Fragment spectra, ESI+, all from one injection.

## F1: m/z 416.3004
mass 81.0705, y 39, annotation C6H9+
mass 95.0860, y 64, annotation C7H11+
mass 109.1015, y 37, annotation C8H13+
mass 143.1067, y 41, annotation C8H15O2+
mass 175.1481, y 58, annotation C13H19+
mass 193.1588, y 42, annotation C13H21O+
mass 211.1691, y 35, annotation C13H23O2+
mass 231.1589, y 64, annotation C12H23O4+
mass 259.1902, y 100, annotation C14H27O4+
mass 353.2686, y 66, annotation C21H37O4+
Result: Ion C22H42NO6+, likely [M+NH4]+ of C22H38O6; structure open. Elutes at 10.4 min.

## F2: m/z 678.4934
mass 81.0705, y 52, annotation C6H9+
mass 93.0704, y 53, annotation C7H9+
mass 95.0860, y 100, annotation C7H11+
mass 105.0703, y 52, annotation C8H9+
mass 107.0859, y 60, annotation C8H11+
mass 133.1012, y 44
mass 145.1012, y 42
mass 147.1168, y 42, annotation C11H15+
mass 159.1168, y 37, annotation C12H15+
mass 589.4255, y 44, annotation C39H57O4+
Result: Ion formula probably C39H68NO8+. Elutes at 10.3 min.

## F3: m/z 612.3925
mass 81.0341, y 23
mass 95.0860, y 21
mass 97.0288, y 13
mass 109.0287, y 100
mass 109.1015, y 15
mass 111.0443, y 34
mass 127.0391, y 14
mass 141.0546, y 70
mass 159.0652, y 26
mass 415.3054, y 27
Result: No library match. Tentative formulas, best first: C33H58NO7S+, score 0.16. By mass alone: 159.0652 C7H11O4+, 141.0546 C7H9O3+, 127.0391 C6H7O3+, 111.0443 C6H7O2+, 109.1015 C8H13+, 109.0287 C6H5O2+, 97.0288 C5H5O2+, 95.0860 C7H11+, 81.0341 C5H5O+. Elutes at 10.3 min.

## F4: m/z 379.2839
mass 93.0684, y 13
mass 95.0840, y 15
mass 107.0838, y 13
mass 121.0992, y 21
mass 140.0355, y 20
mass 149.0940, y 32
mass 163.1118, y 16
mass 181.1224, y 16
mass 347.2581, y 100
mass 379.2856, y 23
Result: Ion formula C23H39O4+; adduct and structure open. This scan alone may not settle the call. Elutes at 10.5 min.

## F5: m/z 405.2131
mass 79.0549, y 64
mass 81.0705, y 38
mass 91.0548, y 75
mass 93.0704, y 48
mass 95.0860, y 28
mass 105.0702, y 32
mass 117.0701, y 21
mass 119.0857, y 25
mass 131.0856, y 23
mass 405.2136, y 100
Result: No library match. No formula scored well. By mass alone: 119.0857 C9H11+, 117.0701 C9H9+, 105.0702 C8H9+, 95.0860 C7H11+, 93.0704 C7H9+, 91.0548 C7H7+, 81.0705 C6H9+. Possible markers: 91.0548 (benzyl or tropylium). Elutes at 10.3 min.

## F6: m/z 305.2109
mass 81.0705, y 59, annotation C6H9+
mass 93.0703, y 34, annotation C7H9+
mass 95.0860, y 76, annotation C7H11+
mass 107.0858, y 31, annotation C8H11+
mass 109.1015, y 43, annotation C8H13+
mass 121.1013, y 77
mass 135.1169, y 43, annotation C10H15+
mass 137.0597, y 100, annotation C8H9O2+
mass 163.1480, y 30, annotation C12H19+
mass 305.2102, y 41, annotation C19H29O3+ (precursor)
Result: Ion formula C19H29O3+; adduct and structure open. This scan alone may not settle the call. Elutes at 10.4 min.

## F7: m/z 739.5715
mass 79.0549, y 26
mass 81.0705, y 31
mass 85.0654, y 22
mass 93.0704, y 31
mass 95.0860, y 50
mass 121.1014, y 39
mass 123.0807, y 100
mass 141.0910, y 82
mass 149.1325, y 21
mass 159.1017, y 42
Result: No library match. Tentative formulas, best first: C43H79O9+, score 0.88. The first would be C43H78O9 as [M+H]+. If C43H79O9+: fragments: 159.1017 C8H15O3+, 149.1325 C11H17+, 141.0910 C8H13O2+, 95.0860 C7H11+, 93.0704 C7H9+, 85.0654 C5H9O+, 81.0705 C6H9+, 79.0549 C6H7+. Elutes at 10.5 min.

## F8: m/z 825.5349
mass 95.0858, y 11, annotation C7H11+
mass 99.0443, y 10, annotation C5H7O2+
mass 107.0857, y 15, annotation C8H11+
mass 109.1013, y 11, annotation C8H13+
mass 121.1012, y 10
mass 123.0804, y 100
mass 127.0753, y 15, annotation C7H11O2+
mass 135.1167, y 19, annotation C10H15+
mass 219.1376, y 19, annotation C14H19O2+
mass 291.1948, y 12
Result: Ion formula probably C45H77O13+. This ion alone may not settle the call. Elutes at 10.1 min.

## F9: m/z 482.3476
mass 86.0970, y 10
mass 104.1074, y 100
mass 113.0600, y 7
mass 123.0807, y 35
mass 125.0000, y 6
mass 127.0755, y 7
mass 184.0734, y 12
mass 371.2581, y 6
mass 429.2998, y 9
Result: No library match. Tentative formulas, best first: C27H48NO6+, score 0.89. If C27H48NO6+: peaks explained: 429.2998 C27H41O4+, 371.2581 C24H35O3+, 127.0755 C7H11O2+, 113.0600 C6H9O2+, 104.1074 C5H14NO+, 86.0970 C5H12N+. Elutes at 10.3 min.

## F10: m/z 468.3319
mass 99.0809, y 81, annotation C6H11O+
mass 105.0702, y 17, annotation C8H9+
mass 123.0806, y 63
mass 127.0755, y 100, annotation C7H11O2+
mass 177.1274, y 19, annotation C12H17O+
mass 219.1378, y 33, annotation C14H19O2+
mass 273.1846, y 18
mass 291.1953, y 63, annotation C18H27O3+
mass 415.2840, y 35, annotation C26H39O4+
mass 433.2948, y 30, annotation C26H41O5+
Result: Ion formula probably C26H46NO6+. This spectrum alone may not be enough to confirm it. Elutes at 10.2 min.

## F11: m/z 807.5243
mass 93.0704, y 19, annotation C7H9+
mass 95.0860, y 21, annotation C7H11+
mass 107.0859, y 28, annotation C8H11+
mass 109.1015, y 20, annotation C8H13+
mass 121.1014, y 18
mass 123.0807, y 100
mass 127.0755, y 27, annotation C7H11O2+
mass 135.1169, y 34, annotation C10H15+
mass 219.1378, y 34, annotation C14H19O2+
mass 291.1950, y 20, annotation C18H27O3+
Result: Ion formula probably C45H75O12+. Elutes at 10.1 min.

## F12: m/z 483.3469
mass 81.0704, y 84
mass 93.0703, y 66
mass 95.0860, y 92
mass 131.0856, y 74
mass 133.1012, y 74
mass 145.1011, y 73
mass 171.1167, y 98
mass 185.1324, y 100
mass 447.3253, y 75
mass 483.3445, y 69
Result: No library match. No formula scored well. By mass alone: 171.1167 C13H15+, 95.0860 C7H11+, 93.0703 C7H9+, 81.0704 C6H9+. Elutes at 10.3 min.

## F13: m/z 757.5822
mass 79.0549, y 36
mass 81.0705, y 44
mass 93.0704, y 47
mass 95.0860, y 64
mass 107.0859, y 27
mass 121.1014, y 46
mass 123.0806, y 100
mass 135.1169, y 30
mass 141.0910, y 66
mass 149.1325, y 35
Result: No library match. Tentative formulas, best first: C43H81O10+, score 0.89. The first would be C43H80O10 as [M+H]+. If C43H81O10+: peaks explained: 149.1325 C11H17+, 141.0910 C8H13O2+, 135.1169 C10H15+, 107.0859 C8H11+, 95.0860 C7H11+, 93.0704 C7H9+, 81.0705 C6H9+, 79.0549 C6H7+. Elutes at 10.3 min.

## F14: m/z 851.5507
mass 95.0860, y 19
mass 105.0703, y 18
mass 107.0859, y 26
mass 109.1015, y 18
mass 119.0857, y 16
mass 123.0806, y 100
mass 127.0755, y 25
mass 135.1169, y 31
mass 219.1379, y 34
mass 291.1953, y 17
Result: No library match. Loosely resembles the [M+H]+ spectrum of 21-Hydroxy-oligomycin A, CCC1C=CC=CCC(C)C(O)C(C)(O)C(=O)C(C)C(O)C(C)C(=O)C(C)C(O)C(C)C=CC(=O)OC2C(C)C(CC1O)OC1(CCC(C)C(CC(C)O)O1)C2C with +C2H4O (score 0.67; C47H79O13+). No formula scored well. By mass alone: 135.1169 C10H15+, 127.0755 C7H11O2+, 119.0857 C9H11+, 109.1015 C8H13+, 107.0859 C8H11+, 105.0703 C8H9+, 95.0860 C7H11+. Elutes at 10.1 min.

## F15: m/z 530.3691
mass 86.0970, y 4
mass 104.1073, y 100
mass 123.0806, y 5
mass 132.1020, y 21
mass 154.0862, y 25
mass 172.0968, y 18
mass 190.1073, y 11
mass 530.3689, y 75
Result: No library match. Tentative formulas, best first: C28H52NO8+, score 0.51. If C28H52NO8+: fragment formulas: 190.1073 C8H16NO4+, 172.0968 C8H14NO3+, 154.0862 C8H12NO2+. Elutes at 10.2 min.

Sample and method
Source given for the study: environmental samples
Instrument: Q Exactive
Sample metadata: setting: sea foam; material: seawater dissolved organic matter; extract: PPL solid-phase extraction; method: positive mode
Title: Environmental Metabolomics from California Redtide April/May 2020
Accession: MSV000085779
